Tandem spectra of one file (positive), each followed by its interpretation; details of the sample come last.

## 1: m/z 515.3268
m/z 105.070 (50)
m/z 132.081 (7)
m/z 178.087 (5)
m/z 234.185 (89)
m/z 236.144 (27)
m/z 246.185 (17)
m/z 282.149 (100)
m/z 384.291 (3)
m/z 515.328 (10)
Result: Best ion formula, uncertain: C33H43N2O3+. tR 302 s.
Possible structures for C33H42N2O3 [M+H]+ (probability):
CCOCCN(c1ccc(C)cc1)c1ccc(C(=O)c2ccc(N(CCOCC)C3CCC3C)cc2)cc1, p=0.14
CCC(C)NC(=O)C(Cc1ccccc1)N(Cc1ccc(C)cc1)C(=O)COc1ccc(C(C)(C)C)cc1, p=0.08
CCC(C)NC(=O)C(Cc1ccccc1)N(Cc1ccccc1C)C(=O)COc1ccc(C(C)(C)C)cc1, p=0.06
Cc1ccc(CN(C(=O)COc2ccccc2C(C)(C)C)C(Cc2ccccc2)C(=O)NC(C)(C)C)cc1, p=0.04
Cc1ccc(CN(C(=O)COc2ccc(C(C)(C)C)cc2)C(Cc2ccccc2)C(=O)NCC(C)C)cc1, p=0.04
not listed, p=0.64
Annotated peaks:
515.328 = C33H43N2O3+ precursor
282.149 = C18H20NO2+
246.185 = C16H24NO+
236.144 = C17H18N+
234.185 = C15H24NO+
178.087 = C10H12NO2+
132.081 = C9H10N+
105.070 = C8H9+

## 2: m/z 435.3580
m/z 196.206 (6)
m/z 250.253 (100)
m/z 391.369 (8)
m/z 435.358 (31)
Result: Best ion formula, uncertain: C26H47N2O3+. tR 303 s.
Annotated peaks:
435.358 = C26H47N2O3+ precursor
391.369 = C25H47N2O+
250.253 = C17H32N+
196.206 = C13H26N+

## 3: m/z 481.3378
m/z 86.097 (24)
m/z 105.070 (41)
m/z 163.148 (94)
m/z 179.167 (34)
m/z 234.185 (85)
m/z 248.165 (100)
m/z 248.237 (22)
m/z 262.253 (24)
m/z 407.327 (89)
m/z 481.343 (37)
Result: Low-mass fragments fit 163.148 C12H19+, 105.070 C8H9+, 86.097 C5H12N+. Formula candidates: C25H45N4O5+ 0.10. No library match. tR 303 s.

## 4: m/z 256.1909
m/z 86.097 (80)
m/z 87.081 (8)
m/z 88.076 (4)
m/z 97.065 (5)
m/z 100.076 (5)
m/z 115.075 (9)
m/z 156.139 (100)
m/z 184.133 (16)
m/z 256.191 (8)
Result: Best ion formula, uncertain: C14H26NO3+. tR 304 s.
Annotated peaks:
256.191 = C14H26NO3+ precursor
184.133 = C10H18NO2+
156.139 = C9H18NO+
115.075 = C6H11O2+
100.076 = C5H10NO+
97.065 = C6H9O+
87.081 = C5H11O+
86.097 = C5H12N+

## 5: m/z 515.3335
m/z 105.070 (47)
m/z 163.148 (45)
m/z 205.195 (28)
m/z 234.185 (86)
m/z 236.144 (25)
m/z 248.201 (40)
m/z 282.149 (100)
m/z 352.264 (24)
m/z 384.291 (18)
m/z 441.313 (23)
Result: Low-mass fragments fit 163.148 C12H19+, 105.070 C8H9+. Formula candidates: C26H47N2O8+ 0.30. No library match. tR 304 s.

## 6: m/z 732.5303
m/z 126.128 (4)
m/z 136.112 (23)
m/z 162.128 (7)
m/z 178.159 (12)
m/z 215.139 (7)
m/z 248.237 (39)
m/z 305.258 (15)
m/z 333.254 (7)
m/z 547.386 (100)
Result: Low-mass fragments fit 162.128 C11H16N+, 136.112 C9H14N+. No formula scored well. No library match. tR 307 s.

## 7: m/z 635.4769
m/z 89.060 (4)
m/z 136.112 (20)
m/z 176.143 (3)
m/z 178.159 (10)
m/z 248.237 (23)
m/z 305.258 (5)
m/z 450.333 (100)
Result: Low-mass fragments fit 136.112 C9H14N+. Formula candidates: C33H68N2O7P+ 0.12. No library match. tR 307 s.

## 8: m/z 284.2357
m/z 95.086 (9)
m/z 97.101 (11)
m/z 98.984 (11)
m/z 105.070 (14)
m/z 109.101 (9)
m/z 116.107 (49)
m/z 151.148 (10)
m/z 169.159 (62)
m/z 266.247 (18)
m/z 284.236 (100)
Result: Low-mass fragments fit 151.148 C11H19+, 109.101 C8H13+, 105.070 C8H9+, 97.101 C7H13+, 95.086 C7H11+. No formula scored well. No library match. tR 308 s.

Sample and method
Source: Amycolatopsis
MS platform: Q-Exactive
Study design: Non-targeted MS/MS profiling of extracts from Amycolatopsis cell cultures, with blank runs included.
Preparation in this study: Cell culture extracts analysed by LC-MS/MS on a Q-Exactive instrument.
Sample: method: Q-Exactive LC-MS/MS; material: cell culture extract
Title: Amycolatopsis Extracts
Tags: Amycolatopsis, LC-MS/MS, extracts
